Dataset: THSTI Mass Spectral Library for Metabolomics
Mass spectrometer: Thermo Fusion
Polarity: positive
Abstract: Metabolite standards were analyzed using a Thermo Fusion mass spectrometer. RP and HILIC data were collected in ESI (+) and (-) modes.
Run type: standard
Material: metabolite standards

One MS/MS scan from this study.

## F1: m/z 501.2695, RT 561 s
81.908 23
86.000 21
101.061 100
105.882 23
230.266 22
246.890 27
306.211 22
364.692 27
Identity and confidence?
Fragments with one fitting formula: 101.061 C5H9O2+. Ranked ion formulas (unconfirmed): C25H41O10+ (score 0.15, explains 33%).
